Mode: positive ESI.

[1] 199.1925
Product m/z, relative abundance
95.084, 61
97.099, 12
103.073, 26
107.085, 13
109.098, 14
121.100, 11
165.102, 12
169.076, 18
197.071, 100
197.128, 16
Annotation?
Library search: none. No formula scored well. RT = 339 s

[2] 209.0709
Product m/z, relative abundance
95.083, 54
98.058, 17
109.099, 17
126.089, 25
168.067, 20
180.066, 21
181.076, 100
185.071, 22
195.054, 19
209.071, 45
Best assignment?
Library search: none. No formula scored well. Precursor loses CO to 181.076. RT = 404 s

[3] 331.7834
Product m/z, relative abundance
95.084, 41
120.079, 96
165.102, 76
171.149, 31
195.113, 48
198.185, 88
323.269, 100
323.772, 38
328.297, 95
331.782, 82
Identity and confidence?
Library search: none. No formula scored well. RT = 372 s

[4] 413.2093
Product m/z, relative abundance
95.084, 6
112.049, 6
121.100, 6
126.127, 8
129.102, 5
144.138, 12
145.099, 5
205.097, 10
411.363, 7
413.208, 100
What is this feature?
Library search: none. Candidate ion formulas, none certain: C20H33N2O5S+ (score 0.08, explains 89%). Small ions: 126.127 C8H16N+. RT = 445 s

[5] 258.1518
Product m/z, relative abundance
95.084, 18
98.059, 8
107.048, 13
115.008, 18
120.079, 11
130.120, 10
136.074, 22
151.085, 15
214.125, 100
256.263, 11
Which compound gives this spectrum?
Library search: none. Candidate ion formulas, none certain: C13H24NO2S+ (score 0.32, explains 70%). RT = 427 s

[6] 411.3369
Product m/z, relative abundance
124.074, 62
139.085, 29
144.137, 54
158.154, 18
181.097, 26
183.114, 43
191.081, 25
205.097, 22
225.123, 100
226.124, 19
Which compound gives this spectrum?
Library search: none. Candidate ion formulas, none certain: C27H43N2O+ (score 0.16, explains 83%). RT = 463 s

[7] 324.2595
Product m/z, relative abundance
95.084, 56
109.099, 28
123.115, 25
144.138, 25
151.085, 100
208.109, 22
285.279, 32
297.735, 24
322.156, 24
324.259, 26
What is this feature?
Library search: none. No formula scored well. RT = 457 s

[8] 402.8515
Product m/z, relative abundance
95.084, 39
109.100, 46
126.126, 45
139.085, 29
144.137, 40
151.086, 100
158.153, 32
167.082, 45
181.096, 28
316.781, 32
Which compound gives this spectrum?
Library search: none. No formula scored well. Small ions: 126.126 C8H16N+. RT = 459 s

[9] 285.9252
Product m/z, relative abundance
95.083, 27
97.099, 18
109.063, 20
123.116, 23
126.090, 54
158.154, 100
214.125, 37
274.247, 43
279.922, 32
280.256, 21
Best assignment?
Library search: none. No formula scored well. RT = 422 s

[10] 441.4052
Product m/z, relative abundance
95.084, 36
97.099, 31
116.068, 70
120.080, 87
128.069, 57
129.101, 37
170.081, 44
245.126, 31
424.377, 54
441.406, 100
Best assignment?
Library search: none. Candidate ion formulas, none certain: C26H53N2O3+ (score 0.85, explains 78%). The first would be C26H52N2O3 as [M+H]+. Under C26H53N2O3+: peaks explained: 424.377 C26H50NO3+, 170.081 C8H12NO3+, 129.101 C6H13N2O+, 128.069 C6H10NO2+, 120.080 C8H10N+, 116.068 C5H10NO2+, 97.099 C7H13+, 95.084 C7H11+. Precursor loses NH3 to 424.377. RT = 383 s

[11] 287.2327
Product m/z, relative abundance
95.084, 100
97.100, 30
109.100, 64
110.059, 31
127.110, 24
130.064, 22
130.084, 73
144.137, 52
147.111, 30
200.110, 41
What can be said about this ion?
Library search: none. Candidate ion formulas, none certain: C15H31N2O3+ (score 0.27, explains 94%). Small ions: 97.100 C7H13+. RT = 378 s

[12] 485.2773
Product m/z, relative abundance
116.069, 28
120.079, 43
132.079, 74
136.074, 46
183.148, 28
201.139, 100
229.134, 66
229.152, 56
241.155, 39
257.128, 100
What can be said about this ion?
Tentative composition C26H37N4O5+. A better scan would help confirm this. RT = 344 s.
Fragment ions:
  229.152: C11H21N2O3+
  201.139: C13H17N2+
  183.148: C10H19N2O+
  136.074: C8H10NO+
  132.079: C9H10N+
  120.079: C8H10N+
  116.069: C5H10NO2+

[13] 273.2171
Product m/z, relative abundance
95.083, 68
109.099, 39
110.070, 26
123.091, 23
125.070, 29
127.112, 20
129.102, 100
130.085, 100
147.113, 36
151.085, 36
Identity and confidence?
[M+H]+ of C14H28N2O3; a weak lead is Lys-C8:0, CCCCCCCC(=O)NC(CCCCN)C(=O)O or something close to it. RT = 329 s.
Structure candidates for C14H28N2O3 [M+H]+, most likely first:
  Lys-C8:0, CCCCCCCC(=O)NC(CCCCN)C(=O)O 0.14
  CC(C)CCCCC(=O)NC(CCCCN)C(=O)O (in silico) 0.05
  N(6)-(Octanoyl)lysine, CCCCCCCC(=O)NCCCCC(N)C(=O)O 0.04
  something else 0.77
Fragment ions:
  147.113: C6H15N2O2+ (C8H14O lost)
  130.085: C6H12NO2+ (C8H17NO lost)
  129.102: C6H13N2O+ (C8H16O2 lost)
  127.112: C8H15O+ (C6H14N2O2 lost)
  125.070: C6H9N2O+ (C8H20O2 lost)
  123.091: C7H11N2+ (C7H18O3 lost)
  109.099: C8H13+ (C6H16N2O3 lost)
  95.083: C7H11+ (C7H18N2O3 lost)

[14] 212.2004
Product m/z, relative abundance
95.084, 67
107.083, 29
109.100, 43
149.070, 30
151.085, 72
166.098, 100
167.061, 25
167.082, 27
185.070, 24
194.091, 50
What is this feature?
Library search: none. No formula scored well. RT = 381 s

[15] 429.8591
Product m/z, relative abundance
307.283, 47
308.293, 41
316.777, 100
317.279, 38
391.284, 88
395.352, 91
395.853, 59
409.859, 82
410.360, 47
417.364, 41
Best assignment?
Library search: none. No formula scored well. RT = 471 s

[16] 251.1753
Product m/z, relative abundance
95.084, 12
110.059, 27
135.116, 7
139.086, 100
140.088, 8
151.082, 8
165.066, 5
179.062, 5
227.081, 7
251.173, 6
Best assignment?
Tentative composition C14H23N2O2+. RT = 400 s.
Structure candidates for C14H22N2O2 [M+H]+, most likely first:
  Pyrrolizixenamide D, CC(C)CCCC(=O)NC1=CC(=O)C2CCCN12 0.23
  Pyrrolizixenamide B, CCCCCCC(=O)NC1=CC(=O)C2CCCN12 0.15
  CCC(C)CCC(=O)NC1=CC(=O)C2CCCN12 (in silico) 0.03
  something else 0.59
Fragment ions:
  251.173: precursor
  165.066: C8H9N2O2+ (C6H14 lost)
  139.086: C7H11N2O+ (C7H12O lost)
  135.116: C10H15+ (C4H8N2O2 lost)
  110.059: C6H8NO+ (C8H15NO lost)
  95.084: C7H11+ (C7H12N2O2 lost)

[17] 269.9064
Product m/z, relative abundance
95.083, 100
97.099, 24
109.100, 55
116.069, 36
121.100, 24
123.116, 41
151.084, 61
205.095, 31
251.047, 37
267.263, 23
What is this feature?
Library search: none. No formula scored well. RT = 361 s

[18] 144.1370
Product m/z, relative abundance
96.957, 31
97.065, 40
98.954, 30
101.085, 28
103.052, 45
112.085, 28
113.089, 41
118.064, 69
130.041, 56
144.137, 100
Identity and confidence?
Tentative composition C8H18NO+. Much of the strong signal is not assigned to this ion. RT = 387 s

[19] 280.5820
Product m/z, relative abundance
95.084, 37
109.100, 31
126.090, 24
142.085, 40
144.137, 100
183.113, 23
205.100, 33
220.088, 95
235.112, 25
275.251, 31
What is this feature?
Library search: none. No formula scored well. RT = 411 s

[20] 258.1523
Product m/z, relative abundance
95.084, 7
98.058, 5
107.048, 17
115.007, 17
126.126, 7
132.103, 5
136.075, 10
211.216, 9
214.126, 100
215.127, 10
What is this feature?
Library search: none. Candidate ion formulas, none certain: C13H24NO2S+ (score 0.29, explains 64%). Small ions: 126.126 C8H16N+. RT = 401 s

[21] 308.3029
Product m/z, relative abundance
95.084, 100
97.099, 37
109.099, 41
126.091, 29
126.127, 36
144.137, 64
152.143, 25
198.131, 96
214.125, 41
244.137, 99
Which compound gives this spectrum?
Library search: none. No formula scored well. Small ions: 152.143 C10H18N+, 126.127 C8H16N+, 97.099 C7H13+. RT = 427 s

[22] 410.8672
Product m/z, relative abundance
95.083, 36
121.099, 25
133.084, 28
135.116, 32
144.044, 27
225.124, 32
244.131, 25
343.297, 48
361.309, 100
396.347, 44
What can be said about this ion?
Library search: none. No formula scored well. RT = 421 s

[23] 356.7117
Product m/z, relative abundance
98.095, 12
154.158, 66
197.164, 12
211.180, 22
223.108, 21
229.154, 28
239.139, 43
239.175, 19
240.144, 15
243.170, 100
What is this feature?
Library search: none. No formula scored well. Small ions: 154.158 C10H20N+, 98.095 C6H12N+. RT = 321 s

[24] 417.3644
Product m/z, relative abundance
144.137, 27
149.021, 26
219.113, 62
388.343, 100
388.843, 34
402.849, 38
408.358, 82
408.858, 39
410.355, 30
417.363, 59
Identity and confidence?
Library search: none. No formula scored well. RT = 460 s

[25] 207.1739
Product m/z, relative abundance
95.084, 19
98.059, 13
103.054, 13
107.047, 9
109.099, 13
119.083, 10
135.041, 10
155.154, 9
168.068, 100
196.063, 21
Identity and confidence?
Tentative composition C14H23O+. Much of the strong signal is not assigned to this ion. RT = 438 s

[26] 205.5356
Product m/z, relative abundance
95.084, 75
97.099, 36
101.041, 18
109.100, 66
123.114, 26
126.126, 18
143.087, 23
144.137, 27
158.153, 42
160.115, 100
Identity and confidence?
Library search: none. No formula scored well. RT = 408 s

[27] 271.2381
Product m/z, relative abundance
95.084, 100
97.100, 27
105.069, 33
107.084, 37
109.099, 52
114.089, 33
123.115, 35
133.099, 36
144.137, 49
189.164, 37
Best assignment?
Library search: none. Candidate ion formulas, none certain: C15H31N2O2+ (score 0.66, explains 88%). The first would be C15H30N2O2 as [M+H]+. Under C15H31N2O2+: peaks explained: 189.164 C14H21+, 144.137 C8H18NO+, 133.099 C10H13+, 123.115 C9H15+, 114.089 C6H12NO+, 109.099 C8H13+, 107.084 C8H11+, 105.069 C8H9+, 97.100 C7H13+, 95.084 C7H11+. RT = 434 s

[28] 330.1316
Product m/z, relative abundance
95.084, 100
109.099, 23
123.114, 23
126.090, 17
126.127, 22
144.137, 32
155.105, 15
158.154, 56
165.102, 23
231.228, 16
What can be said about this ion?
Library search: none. No formula scored well. Small ions: 158.154 C9H20NO+, 126.127 C8H16N+. RT = 469 s

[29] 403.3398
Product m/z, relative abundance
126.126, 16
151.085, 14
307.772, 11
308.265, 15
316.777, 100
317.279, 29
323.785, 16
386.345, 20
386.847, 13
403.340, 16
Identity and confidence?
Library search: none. No formula scored well. Small ions: 126.126 C8H16N+. RT = 483 s

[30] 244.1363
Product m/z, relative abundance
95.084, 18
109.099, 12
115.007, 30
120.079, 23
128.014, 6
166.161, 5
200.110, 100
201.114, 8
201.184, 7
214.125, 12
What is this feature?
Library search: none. Candidate ion formulas, none certain: C12H22NO2S+ (score 0.51, explains 67%). The first would be C12H21NO2S as [M+H]+. Under C12H22NO2S+: main product ions: 214.125 C11H20NOS+, 200.110 C10H18NOS+, 128.014 C5H6NOS+, 120.079 C8H10N+, 109.099 C8H13+, 95.084 C7H11+. Precursor loses CH2O to 214.125. RT = 409 s

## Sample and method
Organism or sample type: Xenorhabdus
MS platform: impact
Preparation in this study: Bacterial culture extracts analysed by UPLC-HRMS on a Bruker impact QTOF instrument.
Project: Xenorhabdus Photorhabdus GoetheUni
Accession: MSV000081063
